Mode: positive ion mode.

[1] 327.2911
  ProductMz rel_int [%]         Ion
     81.068           9     C6H9+
     83.084           6    C6H11+
     84.084           5
     95.085           5    C7H11+
     97.102          20    C7H13+
    107.086           9    C8H11+
    109.101          27    C8H13+
    118.074           5
    121.107           6
    125.095           7   C8H13O+
    141.129          29   C9H17O+
    142.134           5
    151.151          10
    155.142           5  C10H19O+
    165.167           6
    169.158           5  C11H21O+
    184.151           5
    245.227          12 C18H29+ (C2H10O3 lost)
    254.262           7
    263.239          15 C18H31O+ (C2H8O2 lost)
    265.253           9 C18H33O+ (C2H6O2 lost)
    266.269           8
    279.234           9 C18H31O2+ (C2H8O lost)
    282.251          12
    299.260         100 C18H35O3+ (C2H4 lost)
    300.263          24
    311.295          52
    327.293           8 C20H39O3+ (precursor)
Call: Tentative composition C20H39O3+. Elutes at 10.7 min.

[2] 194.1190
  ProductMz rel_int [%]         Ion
    117.053           7
    135.045          28 C8H7O2+ (C3H9N lost)
    136.049           9
    147.095           8
    194.118         100 C11H16NO2+ (precursor)
Call: Tentative composition C11H16NO2+. Elutes at 10.8 min.

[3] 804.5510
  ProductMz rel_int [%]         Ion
    125.000           4  C2H6O4P+
    126.022           4
    146.982          15
    184.074         100
    185.080           5
    213.166           3
    227.173           2
    253.220           2
    303.228           2
    337.255           4
    386.143           2
    419.252           2
    462.273           8 C26H41NO4P+
    480.280          14
    481.285           5
    498.287           4
    599.499           8
    600.495           4
    612.465           2
    621.401           3
    621.489          14
    622.490           8
    745.477          12 C43H70O8P+ (C3H9N lost)
    746.481           3
    785.421           2
    801.464           5
    802.615           3
    804.551          63 C46H79NO8P+ (precursor)
Call: Likely the lipid PC 38:7 (C46H78NO8P, [M+H]+). Elutes at 10.9 min.

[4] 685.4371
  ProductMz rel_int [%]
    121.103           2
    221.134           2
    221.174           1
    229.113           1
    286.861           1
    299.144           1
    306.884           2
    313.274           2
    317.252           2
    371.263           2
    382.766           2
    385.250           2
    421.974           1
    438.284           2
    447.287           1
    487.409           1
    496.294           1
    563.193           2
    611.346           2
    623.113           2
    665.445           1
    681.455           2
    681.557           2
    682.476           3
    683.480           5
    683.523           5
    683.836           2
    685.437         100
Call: Tentative composition C42H63NaO4P+. This ion alone may not settle the call. Elutes at 10.9 min.

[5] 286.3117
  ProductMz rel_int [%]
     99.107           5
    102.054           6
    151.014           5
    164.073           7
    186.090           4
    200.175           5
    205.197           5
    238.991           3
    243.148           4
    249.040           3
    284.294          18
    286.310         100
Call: Tentative composition C18H40NO+. Elutes at 10.8 min.

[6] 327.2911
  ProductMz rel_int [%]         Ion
     81.070           9     C6H9+
     83.084          19    C6H11+
     85.064           4    C5H9O+
     85.102           7    C6H13+
     95.085          13    C7H11+
     97.101          12    C7H13+
    107.087           7    C8H11+
    109.101           9    C8H13+
    111.118           6    C8H15+
    121.101           5    C9H13+
    123.117           9    C9H15+
    125.132           4    C9H17+
    135.118          12   C10H15+
    137.132           4   C10H17+
    141.127          21   C9H17O+
    149.132           8   C11H17+
    163.150           6   C12H19+
    247.244          18 C18H31+ (C2H8O3 lost)
    248.246           4
    253.255           8 C17H33O+ (C3H6O2 lost)
    263.241           8
    265.255          30 C18H33O+ (C2H6O2 lost)
    281.246           9 C18H33O2+ (C2H6O lost)
    299.260         100 C18H35O3+ (C2H4 lost)
    300.263          26
    311.296          88
    312.299          11
    327.291          20 C20H39O3+ (precursor)
Call: Tentative composition C20H39O3+. Elutes at 10.7 min.

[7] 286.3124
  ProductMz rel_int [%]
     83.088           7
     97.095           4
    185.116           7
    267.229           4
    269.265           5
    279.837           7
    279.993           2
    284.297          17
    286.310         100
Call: Tentative composition C18H40NO+. This scan alone may not settle the call. Elutes at 10.9 min.

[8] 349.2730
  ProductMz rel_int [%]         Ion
     99.079           1
    207.175           2  C14H23O+
    305.250           5 C20H33O2+ (C2H4O lost)
    306.250           1
    347.255           2
    349.272         100 C22H37O3+ (precursor)
Call: Tentative composition C22H37O3+. This scan alone may not settle the call. Elutes at 10.7 min.
Possible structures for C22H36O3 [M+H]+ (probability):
- CC1OCC2(C)C(CCC3(C)C2CCC2CC4(C)CCC23CC4O)O1 (10%)
- none of these (90%)

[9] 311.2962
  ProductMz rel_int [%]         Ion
     81.070          24     C6H9+
     83.084          42    C6H11+
     85.101          19    C6H13+
     95.086          36    C7H11+
     97.101          80    C7H13+
    100.076          16
    109.097          27
    111.118          15    C8H15+
    121.102          47    C9H13+
    125.101          26
    139.111          16   C9H15O+
    139.153          20
    149.135          21
    152.128          16
    153.132          14
    163.149          24   C12H19+
    179.177          15
    183.148          15
    193.164          23
    195.174          16  C13H23O+
    196.201          15
    213.199          20
    223.215          15
    247.243          56 C18H31+ (C2H8O2 lost)
    265.215          19
    265.255         100 C18H33O+ (C2H6O lost)
    291.272          21
    311.298          48 C20H39O2+ (precursor)
Call: Likely the lipid FA 18:1 ethyl ester (C20H38O2, [M+H]+). Elutes at 10.7 min.

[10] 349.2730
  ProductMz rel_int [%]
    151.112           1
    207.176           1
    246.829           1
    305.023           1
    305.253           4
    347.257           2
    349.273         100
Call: Ion formula C20H38NaO3+; adduct and structure open. This ion alone may not settle the call. Elutes at 10.7 min.

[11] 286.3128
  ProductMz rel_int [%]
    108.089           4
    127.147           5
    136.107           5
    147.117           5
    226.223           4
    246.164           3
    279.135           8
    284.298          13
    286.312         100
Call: Tentative composition C18H40NO+. This scan alone may not settle the call. Elutes at 10.8 min.

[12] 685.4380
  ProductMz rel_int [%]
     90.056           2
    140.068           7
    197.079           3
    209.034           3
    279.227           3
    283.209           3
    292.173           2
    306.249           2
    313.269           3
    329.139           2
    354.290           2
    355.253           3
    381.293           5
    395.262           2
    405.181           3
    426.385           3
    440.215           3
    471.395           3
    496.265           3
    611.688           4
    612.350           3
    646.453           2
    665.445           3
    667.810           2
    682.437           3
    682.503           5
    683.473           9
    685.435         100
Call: Tentative composition C42H63NaO4P+. This ion alone may not settle the call. Elutes at 10.8 min.

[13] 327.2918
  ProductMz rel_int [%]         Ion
     81.070          10     C6H9+
     83.085          11    C6H11+
     95.085           6    C7H11+
     97.103          14    C7H13+
    107.088           8    C8H11+
    111.116           9    C8H15+
    121.099           7
    123.116          17    C9H15+
    125.132           4    C9H17+
    135.117          10   C10H15+
    141.128          28   C9H17O+
    149.134           7   C11H17+
    179.181          10   C13H23+
    191.179           4
    199.173           5
    207.182           4
    235.243           6 C17H31+ (C3H8O3 lost)
    245.230           6
    247.244          15 C18H31+ (C2H8O3 lost)
    253.251          11 C17H33O+ (C3H6O2 lost)
    263.238           7 C18H31O+ (C2H8O2 lost)
    265.252          25 C18H33O+ (C2H6O2 lost)
    281.250          16 C18H33O2+ (C2H6O lost)
    299.260         100 C18H35O3+ (C2H4 lost)
    300.261          18
    311.296          53
    312.298          12
    327.293          15 C20H39O3+ (precursor)
Call: Tentative composition C20H39O3+. Elutes at 10.7 min.

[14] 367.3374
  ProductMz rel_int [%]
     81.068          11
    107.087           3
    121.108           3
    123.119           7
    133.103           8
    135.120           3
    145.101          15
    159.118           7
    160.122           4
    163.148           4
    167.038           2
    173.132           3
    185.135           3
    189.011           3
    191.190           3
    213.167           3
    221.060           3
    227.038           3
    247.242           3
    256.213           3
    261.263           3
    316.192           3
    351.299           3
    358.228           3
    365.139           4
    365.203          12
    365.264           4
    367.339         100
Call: Tentative composition C27H43+. This scan alone may not settle the call. Elutes at 10.8 min.

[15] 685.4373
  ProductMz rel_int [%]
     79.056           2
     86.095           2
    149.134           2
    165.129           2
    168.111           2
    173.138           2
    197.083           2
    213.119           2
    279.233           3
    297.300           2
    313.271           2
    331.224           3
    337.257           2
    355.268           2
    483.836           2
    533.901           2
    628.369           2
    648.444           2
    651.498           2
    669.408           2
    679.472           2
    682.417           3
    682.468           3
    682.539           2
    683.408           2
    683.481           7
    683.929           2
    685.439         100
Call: By mass alone: 149.134 C11H17+, 86.095 C5H12N+, 79.056 C6H7+. Elutes at 10.9 min.

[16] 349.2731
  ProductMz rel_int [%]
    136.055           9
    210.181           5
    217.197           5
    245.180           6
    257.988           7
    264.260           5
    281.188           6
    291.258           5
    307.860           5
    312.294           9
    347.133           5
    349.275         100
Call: Tentative composition C22H37O3+. This scan alone may not settle the call. Elutes at 10.9 min.

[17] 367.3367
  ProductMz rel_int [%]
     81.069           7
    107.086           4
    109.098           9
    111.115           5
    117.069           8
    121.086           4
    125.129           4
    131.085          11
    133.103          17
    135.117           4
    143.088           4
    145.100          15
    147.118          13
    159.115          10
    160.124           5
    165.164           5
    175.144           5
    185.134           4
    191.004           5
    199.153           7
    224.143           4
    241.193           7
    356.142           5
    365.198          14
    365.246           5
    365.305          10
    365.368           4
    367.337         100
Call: Ion formula C27H43+; adduct and structure open. This scan alone may not settle the call. Elutes at 10.8 min.

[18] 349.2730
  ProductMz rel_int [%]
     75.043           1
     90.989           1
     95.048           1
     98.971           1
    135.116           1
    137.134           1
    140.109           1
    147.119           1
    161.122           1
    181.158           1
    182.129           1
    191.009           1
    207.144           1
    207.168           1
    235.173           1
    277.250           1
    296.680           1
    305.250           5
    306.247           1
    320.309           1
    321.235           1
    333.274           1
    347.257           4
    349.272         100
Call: Ion formula C20H38NaO3+; adduct and structure open. This ion alone may not settle the call. Elutes at 10.7 min.

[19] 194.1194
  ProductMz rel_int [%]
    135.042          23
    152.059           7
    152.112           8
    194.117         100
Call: Ion formula C11H16NO2+; adduct and structure open. This scan alone may not settle the call. Elutes at 10.9 min.

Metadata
Organism or sample type: Mus musculus
Acquired on: maXis
Preparation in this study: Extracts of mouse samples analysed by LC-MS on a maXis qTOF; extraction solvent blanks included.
Model: MUP-uPA
Dataset: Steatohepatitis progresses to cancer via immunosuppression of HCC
